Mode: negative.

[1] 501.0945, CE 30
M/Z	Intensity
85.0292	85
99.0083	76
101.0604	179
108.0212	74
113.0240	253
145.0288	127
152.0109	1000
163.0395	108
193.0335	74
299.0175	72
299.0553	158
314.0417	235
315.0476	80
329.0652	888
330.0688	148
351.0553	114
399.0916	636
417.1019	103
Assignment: Small ions: 113.0240 C5H5O3-, 101.0604 C5H9O2-, 99.0083 C4H3O3-, 85.0292 C4H5O2-. Often a marker: 113.0240 (hexuronic acid or hexose fragment); isomers are possible. The spectrum may be mixed. It comes off at 3.3 min.

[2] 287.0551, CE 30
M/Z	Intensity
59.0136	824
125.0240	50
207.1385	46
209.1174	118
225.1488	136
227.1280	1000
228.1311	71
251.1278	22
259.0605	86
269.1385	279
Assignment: Ion formula probably C15H11O6-. Another ion of the same compound would help confirm this. The spectrum may be mixed. It comes off at 3.2 min.

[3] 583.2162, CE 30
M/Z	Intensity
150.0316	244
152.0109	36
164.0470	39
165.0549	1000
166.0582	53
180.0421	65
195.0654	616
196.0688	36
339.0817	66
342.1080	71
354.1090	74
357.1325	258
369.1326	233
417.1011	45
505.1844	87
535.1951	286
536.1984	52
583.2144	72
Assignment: Tentatively buddlenol B, COc1cc(C(O)C(CO)Oc2c(OC)cc(C3Oc4c(OC)cc(C=CCO)cc4C3CO)cc2OC)ccc1O or a related isomer (C31H36O11, [M-H]-). It comes off at 3.2 min.
Candidates for C31H36O11 [M-H]-, with the chance of each: buddlenol B, COc1cc(C(O)C(CO)Oc2c(OC)cc(C3Oc4c(OC)cc(C=CCO)cc4C3CO)cc2OC)ccc1O, p=0.35; Ficusesquilignan A, COc1cc(C(O)C(CO)Oc2ccc(C3OCC4C(c5cc(OC)c(O)c(OC)c5)OCC34)cc2OC)ccc1O, p=0.03; none of these, p=0.62
Assigned peaks: 150.0316 C8H6O3-•; 165.0549 C9H9O3-; 195.0654 C10H11O4-; 357.1325 C20H21O6-; 369.1326 C21H21O6-; 505.1844 C29H29O8- (C2H6O3 lost); 535.1951 C30H31O9- (CH4O2 lost); 583.2144 C31H35O11- (precursor)

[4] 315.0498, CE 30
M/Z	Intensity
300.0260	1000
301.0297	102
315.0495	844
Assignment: [M-H]- of C16H12O7; probably Isorhamnetin, COc1cc(-c2oc3cc(O)cc(O)c3c(=O)c2O)ccc1O or a near isomer. Likely class: Flavonoids. It comes off at 3.4 min.
Candidates for C16H12O7 [M-H]-, with the chance of each: Isorhamnetin, COc1cc(-c2oc3cc(O)cc(O)c3c(=O)c2O)ccc1O, p=0.29; Tamarixetin, COc1ccc(-c2oc3cc(O)cc(O)c3c(=O)c2O)cc1O, p=0.14; 3-O-methylquercetin, COc1c(-c2ccc(O)c(O)c2)oc2cc(O)cc(O)c2c1=O, p=0.03; none of these, p=0.54
Assigned peaks: 300.0260 C15H8O7-•; 315.0495 C16H11O7- (precursor)

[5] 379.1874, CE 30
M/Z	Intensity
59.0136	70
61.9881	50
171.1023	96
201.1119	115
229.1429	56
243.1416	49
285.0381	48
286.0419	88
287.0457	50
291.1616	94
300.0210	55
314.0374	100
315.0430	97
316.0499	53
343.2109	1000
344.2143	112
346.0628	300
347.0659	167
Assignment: Ion C18H32ClO6-, likely [M+Cl]- of C18H32O6; structure open. Another ion of the same compound would help confirm this. It comes off at 3.4 min.
Assigned peaks: 59.0136 C2H3O2-; 171.1023 C9H15O3-; 201.1119 C10H17O4-; 229.1429 C12H21O4-; 343.2109 C18H31O6- (HCl lost)

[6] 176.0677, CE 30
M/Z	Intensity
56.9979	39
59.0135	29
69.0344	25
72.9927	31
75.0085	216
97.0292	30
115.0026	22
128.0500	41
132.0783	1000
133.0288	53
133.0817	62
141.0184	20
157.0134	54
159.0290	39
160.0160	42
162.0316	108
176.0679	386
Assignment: Neutral losses: CO2 to 132.0783. Small ions: 75.0085 C2H3O3-. It comes off at 3.3 min.

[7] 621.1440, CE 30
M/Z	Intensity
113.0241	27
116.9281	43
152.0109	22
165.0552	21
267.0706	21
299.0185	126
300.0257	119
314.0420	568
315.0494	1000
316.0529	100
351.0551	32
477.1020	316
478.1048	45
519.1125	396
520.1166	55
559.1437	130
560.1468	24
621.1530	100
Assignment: Tentatively COc1cc(-c2oc3cc(O)cc(O)c3c(=O)c2OC2OC(COC(=O)CC(C)(O)CC(=O)O)C(O)C(O)C2O)ccc1O or a related isomer (C28H30O16, [M-H]-). It comes off at 3.2 min.
Assigned peaks: 300.0257 C15H8O7-•; 314.0420 C16H10O7-•; 315.0494 C16H11O7-; 477.1020 C22H21O12-; 519.1125 C24H23O13-; 559.1437 C27H27O13- (CH2O3 lost)

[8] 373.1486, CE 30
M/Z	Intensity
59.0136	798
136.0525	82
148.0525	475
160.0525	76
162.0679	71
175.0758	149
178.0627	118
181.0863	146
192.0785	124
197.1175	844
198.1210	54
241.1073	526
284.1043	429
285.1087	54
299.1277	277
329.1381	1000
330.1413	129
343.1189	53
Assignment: Ion formula probably C17H25O9-. Another ion of the same compound would help confirm this. The spectrum may be mixed. It comes off at 3.2 min.
Assigned peaks: 59.0136 C2H3O2-; 148.0525 C9H8O2-•; 175.0758 C11H11O2-; 178.0627 C10H10O3-•; 181.0863 C10H13O3-; 192.0785 C11H12O3-•; 197.1175 C11H17O3-; 241.1073 C12H17O5-; 284.1043 C17H16O4-•

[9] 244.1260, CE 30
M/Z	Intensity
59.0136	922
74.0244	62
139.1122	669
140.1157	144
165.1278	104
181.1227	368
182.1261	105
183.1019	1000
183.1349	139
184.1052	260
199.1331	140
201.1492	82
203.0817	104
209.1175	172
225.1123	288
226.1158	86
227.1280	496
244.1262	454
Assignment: Composition C12H19O5-; not identified further. The selected precursor is its M+1 isotope peak. It comes off at 3.3 min.

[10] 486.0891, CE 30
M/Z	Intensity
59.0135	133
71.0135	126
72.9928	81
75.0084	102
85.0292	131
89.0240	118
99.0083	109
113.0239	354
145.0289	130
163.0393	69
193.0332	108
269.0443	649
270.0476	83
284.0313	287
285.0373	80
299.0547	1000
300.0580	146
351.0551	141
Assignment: Reads as multiply charged ion. Another ion of the same compound would help confirm this. It comes off at 3.3 min.

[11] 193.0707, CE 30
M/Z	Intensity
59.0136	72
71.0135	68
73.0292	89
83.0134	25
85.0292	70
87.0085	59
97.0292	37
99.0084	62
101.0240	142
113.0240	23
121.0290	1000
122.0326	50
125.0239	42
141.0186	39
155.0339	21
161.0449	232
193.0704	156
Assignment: [M-H]- of C7H14O6; probably Quebrachitol, COC1C(O)C(O)C(O)C(O)C1O or a near isomer. The spectrum may be mixed. It comes off at 3.4 min.
Candidates for C7H14O6 [M-H]-, with the chance of each: Quebrachitol, COC1C(O)C(O)C(O)C(O)C1O, p=0.32; none of these, p=0.68
Assigned peaks: 59.0136 C2H3O2-; 71.0135 C3H3O2-; 73.0292 C3H5O2-; 85.0292 C4H5O2-; 87.0085 C3H3O3-; 99.0084 C4H3O3- (C3H10O3 lost); 101.0240 C4H5O3- (C3H8O3 lost); 121.0290 C7H5O2- (H8O4 lost); 125.0239 C6H5O3- (CH8O3 lost); 161.0449 C6H9O5- (CH4O lost); 193.0704 C7H13O6- (precursor)

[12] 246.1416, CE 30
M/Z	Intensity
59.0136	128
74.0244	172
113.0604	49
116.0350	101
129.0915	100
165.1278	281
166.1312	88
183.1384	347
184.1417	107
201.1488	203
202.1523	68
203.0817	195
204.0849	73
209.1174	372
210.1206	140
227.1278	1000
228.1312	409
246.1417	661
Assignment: Tentatively 3-hydroxydodecanedioic acid, O=C(O)CCCCCCCCC(O)CC(=O)O or a related isomer (C12H22O5, [M-H]-). Likely class: Hydroxy acids and derivatives. The selected precursor is its M+1 isotope peak. It comes off at 3.3 min.

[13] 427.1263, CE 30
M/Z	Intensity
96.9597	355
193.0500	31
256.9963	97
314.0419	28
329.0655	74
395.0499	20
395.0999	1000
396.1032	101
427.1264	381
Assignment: Formula candidates: C16H27O11S- (score 0.15, explains 73%). Neutral losses: CH4O to 395.0999. It comes off at 3.4 min.

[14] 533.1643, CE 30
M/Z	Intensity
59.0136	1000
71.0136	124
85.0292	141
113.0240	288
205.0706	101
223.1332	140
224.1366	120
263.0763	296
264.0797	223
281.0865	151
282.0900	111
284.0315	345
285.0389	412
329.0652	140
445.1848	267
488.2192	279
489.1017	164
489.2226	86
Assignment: Small ions: 113.0240 C5H5O3-, 85.0292 C4H5O2-, 71.0136 C3H3O2-, 59.0136 C2H3O2-. Often a marker: 113.0240 (hexuronic acid or hexose fragment); isomers are possible. It comes off at 3.4 min.

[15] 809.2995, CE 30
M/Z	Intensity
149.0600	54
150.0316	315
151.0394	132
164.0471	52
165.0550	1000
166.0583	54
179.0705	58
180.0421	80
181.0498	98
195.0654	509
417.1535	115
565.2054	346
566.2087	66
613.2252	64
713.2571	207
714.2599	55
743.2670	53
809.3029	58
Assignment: Tentatively COc1cc(C(O)C(CO)Oc2c(OC)cc(C3OCC4C(c5cc(OC)c(OC(CO)C(O)c6ccc(O)c(OC)c6)c(OC)c5)OCC34)cc2OC)ccc1O or a related isomer (C42H50O16, [M-H]-). It comes off at 3.3 min.
Candidates for C42H50O16 [M-H]-, with the chance of each: COc1cc(C(O)C(CO)Oc2c(OC)cc(C3OCC4C(c5cc(OC)c(OC(CO)C(O)c6ccc(O)c(OC)c6)c(OC)c5)OCC34)cc2OC)ccc1O, p=0.17; COc1cc(C(O)C(CO)Oc2ccc(C(O)C(CO)Oc3c(OC)cc(C4OCC5C(c6cc(OC)c(O)c(OC)c6)OCC45)cc3OC)cc2OC)ccc1O, p=0.08; COc1cc(C(O)C(CO)Oc2c(OC)cc(C3OCC4C(c5cc(OC)c(OC(CO)C(O)c6cccc(O)c6OC)c(OC)c5)OCC34)cc2OC)ccc1O, p=0.03; none of these, p=0.72
Assigned peaks: 149.0600 C9H9O2-; 150.0316 C8H6O3-•; 151.0394 C8H7O3-; 165.0550 C9H9O3-; 179.0705 C10H11O3-; 181.0498 C9H9O4-; 195.0654 C10H11O4-; 417.1535 C22H25O8-; 565.2054 C31H33O10-; 613.2252 C32H37O12-; 713.2571 C40H41O12- (C2H8O4 lost); 743.2670 C41H43O13- (CH6O3 lost); 809.3029 C42H49O16- (precursor)

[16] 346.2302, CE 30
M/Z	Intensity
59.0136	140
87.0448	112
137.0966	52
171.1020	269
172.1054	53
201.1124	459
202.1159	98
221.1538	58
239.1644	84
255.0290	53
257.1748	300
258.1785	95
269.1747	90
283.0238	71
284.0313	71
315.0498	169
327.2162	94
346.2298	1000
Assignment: Ion C18H33O6-, likely [M-H]- of C18H34O6; structure open. The selected precursor is its M+1 isotope peak. It comes off at 3.4 min.

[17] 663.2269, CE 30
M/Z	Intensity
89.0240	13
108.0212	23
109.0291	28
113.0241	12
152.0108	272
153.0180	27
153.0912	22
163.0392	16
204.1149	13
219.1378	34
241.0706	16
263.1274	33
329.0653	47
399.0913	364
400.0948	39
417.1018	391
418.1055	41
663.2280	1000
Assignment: Ion C32H39O15-, likely [M-H]- of C32H40O15; structure open. It comes off at 3.4 min.
Assigned peaks: 109.0291 C6H5O2-; 152.0108 C7H4O4-•; 153.0180 C7H5O4-; 153.0912 C9H13O2-; 163.0392 C9H7O3-; 219.1378 C14H19O2-; 241.0706 C11H13O6-; 263.1274 C15H19O4-; 329.0653 C17H13O7-; 399.0913 C17H19O11-; 417.1018 C17H21O12-; 663.2280 C32H39O15- (precursor)

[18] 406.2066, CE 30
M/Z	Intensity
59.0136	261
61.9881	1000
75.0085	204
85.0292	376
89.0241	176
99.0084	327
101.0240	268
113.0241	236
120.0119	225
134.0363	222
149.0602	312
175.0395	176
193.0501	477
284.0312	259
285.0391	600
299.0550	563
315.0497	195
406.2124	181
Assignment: Small ions: 113.0241 C5H5O3-, 101.0240 C4H5O3-, 99.0084 C4H3O3-, 89.0241 C3H5O3-, 85.0292 C4H5O2-, 75.0085 C2H3O3-, 59.0136 C2H3O2-. Often a marker: 113.0241 (hexuronic acid or hexose fragment), 89.0241 (lactate); isomers are possible. It comes off at 3.3 min.

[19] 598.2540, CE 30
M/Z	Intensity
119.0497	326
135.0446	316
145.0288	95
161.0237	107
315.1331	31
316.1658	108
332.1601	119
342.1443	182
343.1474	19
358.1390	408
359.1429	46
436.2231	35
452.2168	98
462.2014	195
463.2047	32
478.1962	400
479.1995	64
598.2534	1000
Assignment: Formula candidates: C34H36N3O7- (score 0.11, explains 96%). It comes off at 3.4 min.

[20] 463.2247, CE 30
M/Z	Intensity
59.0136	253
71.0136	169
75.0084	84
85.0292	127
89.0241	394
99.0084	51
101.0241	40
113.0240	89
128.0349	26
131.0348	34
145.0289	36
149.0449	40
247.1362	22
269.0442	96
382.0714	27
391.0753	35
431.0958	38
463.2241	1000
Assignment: Reads as multiply charged ion. Another ion of the same compound would help confirm this. It comes off at 3.4 min.

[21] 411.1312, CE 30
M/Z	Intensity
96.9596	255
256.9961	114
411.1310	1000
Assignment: Ion C16H27O10S-, likely [M-H]- of C16H28O10S; structure open. It comes off at 3.3 min.
Assigned peaks: 96.9596 HO4S-; 256.9961 C6H9O9S-; 411.1310 C16H27O10S- (precursor)

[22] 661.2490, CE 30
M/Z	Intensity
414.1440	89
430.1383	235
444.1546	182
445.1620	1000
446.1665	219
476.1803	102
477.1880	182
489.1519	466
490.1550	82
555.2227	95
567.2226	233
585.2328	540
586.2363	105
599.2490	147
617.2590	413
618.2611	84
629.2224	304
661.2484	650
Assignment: Ion C34H37N4O10-, likely [M-H]- of C34H38N4O10; structure open. It comes off at 3.3 min.
Candidates for C34H38N4O10 [M-H]-, with the chance of each: COC(=O)C1C(=O)c2c([nH]c(Cc3[nH]c(C=O)c(C)c3CCO)c2C)C1=C1N=C(C=C2C=C(C(O)CO)C(=O)N2)C(C)C1CCC(=O)O (in silico), p=0.17; none of these, p=0.83
Assigned peaks: 414.1440 C24H20N3O4-; 430.1383 C24H20N3O5-; 444.1546 C25H22N3O5-; 445.1620 C25H23N3O5-•; 476.1803 C26H26N3O6-; 477.1880 C26H27N3O6-•; 489.1519 C26H23N3O7-•; 585.2328 C32H33N4O7- (C2H4O3 lost); 599.2490 C33H35N4O7- (CH2O3 lost); 617.2590 C33H37N4O8- (CO2 lost); 629.2224 C33H33N4O9- (CH4O lost); 661.2484 C34H37N4O10- (precursor)

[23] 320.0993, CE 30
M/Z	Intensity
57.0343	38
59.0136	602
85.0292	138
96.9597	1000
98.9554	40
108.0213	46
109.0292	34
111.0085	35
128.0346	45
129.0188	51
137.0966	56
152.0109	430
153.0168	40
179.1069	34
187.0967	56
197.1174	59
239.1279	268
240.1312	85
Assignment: Reads as multiply charged ion. Another ion of the same compound would help confirm this. It comes off at 3.2 min.

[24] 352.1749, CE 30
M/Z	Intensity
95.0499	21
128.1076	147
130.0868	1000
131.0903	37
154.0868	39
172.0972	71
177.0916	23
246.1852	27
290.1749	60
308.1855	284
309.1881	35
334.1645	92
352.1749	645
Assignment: Tentatively CCC(C)C(NC(=O)CC1CCC(=O)C1CC=CCC(=O)O)C(=O)O or a related isomer (C18H27NO6, [M-H]-). Likely class: Carboxylic acids and derivatives. It comes off at 3.3 min.
Candidates for C18H27NO6 [M-H]-, with the chance of each: CCC(C)C(NC(=O)CC1CCC(=O)C1CC=CCC(=O)O)C(=O)O, p=0.37; none of these, p=0.63
Assigned peaks: 128.1076 C7H14NO-; 130.0868 C6H12NO2-; 172.0972 C8H14NO3-; 290.1749 C17H24NO3- (CH2O3 lost); 308.1855 C17H26NO4- (CO2 lost); 334.1645 C18H24NO5- (H2O lost); 352.1749 C18H26NO6- (precursor)

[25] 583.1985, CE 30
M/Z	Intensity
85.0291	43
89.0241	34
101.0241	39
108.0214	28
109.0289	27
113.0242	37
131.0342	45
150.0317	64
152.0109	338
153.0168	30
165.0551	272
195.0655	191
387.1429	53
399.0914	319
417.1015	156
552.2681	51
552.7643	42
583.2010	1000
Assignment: Small ions: 131.0342 C5H7O4-, 113.0242 C5H5O3-, 109.0289 C6H5O2-, 101.0241 C4H5O3-, 89.0241 C3H5O3-, 85.0291 C4H5O2-. The spectrum may be mixed. It comes off at 3.3 min.

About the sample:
Source: Medicago sativa (alfalfa silage)
MS platform: Thermo Orbitrap Exploris 120
Material: alfalfa silage
Treatment: no inoculation (water spray control)
Method: negative mode
Sample: factor: No inoculation; chromatography: Reversed phase; Phenomenex Kinetex HILIC (50 x 2.1 mm, 2.6 μm); sample source: CK Silage
Project: Silage-derived flavonoids reprogram rumen microbiota to improve milk fat synthesis via rumen-mammary gland axis
